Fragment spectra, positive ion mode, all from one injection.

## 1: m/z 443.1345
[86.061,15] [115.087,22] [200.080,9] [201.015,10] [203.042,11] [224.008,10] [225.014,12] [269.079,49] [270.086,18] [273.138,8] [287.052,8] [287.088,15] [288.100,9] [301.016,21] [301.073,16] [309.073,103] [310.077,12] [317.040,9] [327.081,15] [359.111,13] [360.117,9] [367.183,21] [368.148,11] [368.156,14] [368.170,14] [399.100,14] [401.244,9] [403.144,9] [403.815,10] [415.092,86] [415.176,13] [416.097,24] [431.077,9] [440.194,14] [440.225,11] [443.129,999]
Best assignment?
The ion is C21H24NaO9+. Eluted at 390 s.

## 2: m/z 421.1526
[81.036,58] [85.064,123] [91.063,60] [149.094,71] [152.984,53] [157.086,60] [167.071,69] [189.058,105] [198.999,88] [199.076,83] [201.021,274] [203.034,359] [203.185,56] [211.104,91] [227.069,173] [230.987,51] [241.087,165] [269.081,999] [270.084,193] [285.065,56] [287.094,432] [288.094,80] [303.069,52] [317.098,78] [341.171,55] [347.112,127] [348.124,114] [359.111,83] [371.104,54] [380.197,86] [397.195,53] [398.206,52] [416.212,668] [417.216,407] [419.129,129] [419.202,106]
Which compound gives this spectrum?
Tentative composition C21H25O9+. Eluted at 390 s.

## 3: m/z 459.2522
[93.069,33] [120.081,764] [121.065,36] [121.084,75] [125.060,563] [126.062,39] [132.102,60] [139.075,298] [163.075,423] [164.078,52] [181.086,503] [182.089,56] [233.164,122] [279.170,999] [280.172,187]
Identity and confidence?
Tentative composition C25H35N2O6+. (p = 0.59). Eluted at 398 s.
Peak assignments: 279.170 C15H23N2O3+; 233.164 C14H21N2O+; 181.086 C10H13O3+; 163.075 C10H11O2+; 139.075 C8H11O2+; 132.102 C6H14NO2+; 125.060 C7H9O2+; 120.081 C8H10N+

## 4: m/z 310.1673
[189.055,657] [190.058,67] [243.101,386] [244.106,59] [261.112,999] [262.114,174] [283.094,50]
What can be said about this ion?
Tentatively COc1ccc2ccc(=O)oc2c1CC(O)C(C)(C)OC or a related isomer (C16H20O5, [M+NH4]+). Class: Coumarins and derivatives. (p = 0.60). Eluted at 399 s.
Peak assignments: 261.112 C15H17O4+ (loss of CH7NO); 243.101 C15H15O3+ (loss of CH9NO2)
Structure candidates for C16H20O5 [M+NH4]+, most likely first: 0.33 COc1ccc2ccc(=O)oc2c1CC(O)C(C)(C)OC; 0.67 none of these

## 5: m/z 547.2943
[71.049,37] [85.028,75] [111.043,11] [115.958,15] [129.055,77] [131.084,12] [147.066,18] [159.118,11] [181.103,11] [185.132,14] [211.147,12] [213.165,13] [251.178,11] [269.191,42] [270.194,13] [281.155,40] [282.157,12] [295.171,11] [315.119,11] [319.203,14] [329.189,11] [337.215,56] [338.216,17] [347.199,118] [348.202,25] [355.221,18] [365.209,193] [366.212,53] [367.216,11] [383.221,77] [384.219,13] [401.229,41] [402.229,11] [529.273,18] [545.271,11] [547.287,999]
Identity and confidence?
Small ions: 129.055 C6H9O3+, 85.028 C4H5O2+. No confident formula. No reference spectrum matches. Eluted at 400 s.

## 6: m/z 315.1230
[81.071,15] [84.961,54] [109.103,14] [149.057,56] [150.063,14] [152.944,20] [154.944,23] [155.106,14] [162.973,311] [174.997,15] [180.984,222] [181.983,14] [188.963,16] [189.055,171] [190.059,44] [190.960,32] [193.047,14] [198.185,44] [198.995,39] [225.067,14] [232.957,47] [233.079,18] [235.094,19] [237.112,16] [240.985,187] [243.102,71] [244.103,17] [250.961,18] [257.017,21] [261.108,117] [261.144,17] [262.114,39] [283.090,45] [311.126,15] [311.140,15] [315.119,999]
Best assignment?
The ion is C16H20NaO5+. This ion alone may not settle the call. Eluted at 400 s.

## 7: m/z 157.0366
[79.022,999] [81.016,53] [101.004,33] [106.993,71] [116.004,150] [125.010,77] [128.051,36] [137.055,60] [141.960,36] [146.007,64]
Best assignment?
The ion is C4H13O2S2+. This scan alone may not settle the call. (p = 0.97). Eluted at 402 s.
Peak assignments: 125.010 C3H9OS2+ (loss of CH4O); 79.022 C2H7OS+ (loss of C2H6OS)

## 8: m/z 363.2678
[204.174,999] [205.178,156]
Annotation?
Tentative formulas, best first: C21H35N2O3+ (score 0.16, explains 51%). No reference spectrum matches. Eluted at 405 s.

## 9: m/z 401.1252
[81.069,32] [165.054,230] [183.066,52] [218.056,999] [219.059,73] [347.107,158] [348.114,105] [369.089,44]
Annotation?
Tentative composition C19H22NaO8+. This scan alone may not settle the call. (p = 0.87). Eluted at 405 s.
Peak assignments: 218.056 C10H11NaO4+•; 183.066 C9H11O4+

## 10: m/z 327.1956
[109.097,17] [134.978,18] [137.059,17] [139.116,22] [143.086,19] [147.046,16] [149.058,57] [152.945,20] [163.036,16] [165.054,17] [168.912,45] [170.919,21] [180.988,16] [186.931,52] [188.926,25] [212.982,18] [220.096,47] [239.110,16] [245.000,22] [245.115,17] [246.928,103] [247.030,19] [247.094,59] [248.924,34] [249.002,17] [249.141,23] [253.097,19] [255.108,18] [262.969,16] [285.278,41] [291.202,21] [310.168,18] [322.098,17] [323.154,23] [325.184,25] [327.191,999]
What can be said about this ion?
Precursor loses NH3 to 310.168. Small ions: 143.086 C11H11+. No confident formula. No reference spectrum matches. Eluted at 410 s.

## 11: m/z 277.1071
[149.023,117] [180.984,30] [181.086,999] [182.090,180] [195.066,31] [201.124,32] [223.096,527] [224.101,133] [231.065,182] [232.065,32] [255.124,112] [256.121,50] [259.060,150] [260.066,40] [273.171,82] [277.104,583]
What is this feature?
Tentative composition C13H18NaO5+. (p = 0.55). Eluted at 415 s.
Peak assignments: 277.104 C13H18NaO5+ (precursor); 223.096 C12H15O4+ (loss of CH3NaO); 181.086 C10H13O3+ (loss of C3H5NaO2); 149.023 C8H5O3+

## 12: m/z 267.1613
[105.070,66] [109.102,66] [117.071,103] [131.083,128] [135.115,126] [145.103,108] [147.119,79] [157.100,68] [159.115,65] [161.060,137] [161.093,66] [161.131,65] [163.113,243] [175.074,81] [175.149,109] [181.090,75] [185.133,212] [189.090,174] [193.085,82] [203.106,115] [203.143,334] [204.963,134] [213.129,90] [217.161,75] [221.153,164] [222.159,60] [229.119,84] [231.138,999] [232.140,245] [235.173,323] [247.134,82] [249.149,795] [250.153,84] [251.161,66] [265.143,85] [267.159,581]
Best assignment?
Likely formula C15H22O4 ([M+H]+, ion C15H23O4+). (p = 0.75). Eluted at 418 s.
Peak assignments: 267.159 C15H23O4+ (precursor); 249.149 C15H21O3+ (loss of H2O); 231.138 C15H19O2+ (loss of 2 H2O); 221.153 C14H21O2+ (loss of CH2O2); 213.129 C15H17O+ (loss of 3 H2O); 203.143 C14H19O+ (loss of CH2O2 + H2O); 203.106 C13H15O2+ (loss of C2H8O2); 185.133 C14H17+ (loss of CH6O4); 175.149 C13H19+ (loss of C2H4O4); 163.113 C11H15O+; 109.102 C8H13+; 105.070 C8H9+

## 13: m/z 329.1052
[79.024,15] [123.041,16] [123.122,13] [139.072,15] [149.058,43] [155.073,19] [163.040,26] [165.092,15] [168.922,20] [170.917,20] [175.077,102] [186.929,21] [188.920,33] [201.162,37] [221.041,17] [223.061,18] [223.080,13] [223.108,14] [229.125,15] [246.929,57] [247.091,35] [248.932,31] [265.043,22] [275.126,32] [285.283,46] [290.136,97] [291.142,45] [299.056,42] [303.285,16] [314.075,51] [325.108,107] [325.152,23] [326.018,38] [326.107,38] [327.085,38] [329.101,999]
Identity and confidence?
Small ions: 165.092 C10H13O2+. No confident formula. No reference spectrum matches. Eluted at 420 s.

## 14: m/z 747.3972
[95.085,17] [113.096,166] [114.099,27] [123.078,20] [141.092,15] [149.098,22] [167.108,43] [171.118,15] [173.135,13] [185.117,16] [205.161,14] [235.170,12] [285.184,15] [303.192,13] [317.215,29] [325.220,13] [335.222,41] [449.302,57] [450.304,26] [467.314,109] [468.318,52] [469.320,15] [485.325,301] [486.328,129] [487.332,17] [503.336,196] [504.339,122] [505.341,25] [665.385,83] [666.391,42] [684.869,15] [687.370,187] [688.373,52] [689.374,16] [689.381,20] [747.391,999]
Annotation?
Precursor loses C2H4O2 to 687.370. Small ions: 171.118 C13H15+, 95.085 C7H11+. No confident formula. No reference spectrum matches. Eluted at 427 s.

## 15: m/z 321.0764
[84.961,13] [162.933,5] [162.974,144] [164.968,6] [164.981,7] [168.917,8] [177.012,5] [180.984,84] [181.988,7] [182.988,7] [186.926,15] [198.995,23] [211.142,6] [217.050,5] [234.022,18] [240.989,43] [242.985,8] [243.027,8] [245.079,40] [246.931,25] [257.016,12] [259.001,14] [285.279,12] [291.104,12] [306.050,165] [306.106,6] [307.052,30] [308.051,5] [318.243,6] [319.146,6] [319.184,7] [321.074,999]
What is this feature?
Likely formula C17H14O5 ([M+Na]+, ion C17H14NaO5+). Eluted at 429 s.

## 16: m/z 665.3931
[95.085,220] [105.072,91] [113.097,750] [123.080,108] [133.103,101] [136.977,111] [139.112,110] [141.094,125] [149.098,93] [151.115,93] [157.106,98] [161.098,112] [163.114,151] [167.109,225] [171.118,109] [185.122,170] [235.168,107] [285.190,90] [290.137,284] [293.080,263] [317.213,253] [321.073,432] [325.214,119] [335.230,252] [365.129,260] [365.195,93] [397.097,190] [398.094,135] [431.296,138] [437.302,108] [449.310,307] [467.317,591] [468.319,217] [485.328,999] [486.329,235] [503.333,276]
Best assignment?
Likely formula C36H56O11 ([M+H]+, ion C36H57O11+). This scan alone may not settle the call. (p = 0.72). Eluted at 430 s.
Peak assignments: 485.328 C30H45O5+; 467.317 C30H43O4+; 449.310 C23H45O8+; 365.195 C20H29O6+; 317.213 C20H29O3+; 171.118 C13H15+; 139.112 C9H15O+; 123.080 C8H11O+; 113.097 C7H13O+; 95.085 C7H11+
Structure candidates, most likely first: 0.04 CC(C)(O)CCC(=O)C(C)(O)C1C(O)CC2(C)C3CC=C4C(CC(O)C(OC5OC(CO)C(O)C(O)C5O)C4(C)C)C3(C)C(=O)CC12C as [M+H-H2O]+; 0.03 C=C(C)CCC(=O)C(C)(O)C1C(O)CC2(C)C3CC=C4C(CC(OC5OC(CO)C(O)C(O)C5O)C(O)C4(C)C)C3(C)C(=O)CC12C as [M+H]+; 0.03 C=C(C)CCC(=O)C(C)(O)C1C(O)CC2(C)C3CC=C4C(CC(O)C(OC5OC(CO)C(O)C(O)C5O)C4(C)C)C3(C)C(=O)CC12C as [M+H]+; 0.90 none of these

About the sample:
Instrument: Maxis II HD Bruker q-TOF
Material: NIH natural products library plate 15
Method: filtering window 10 Da
Title: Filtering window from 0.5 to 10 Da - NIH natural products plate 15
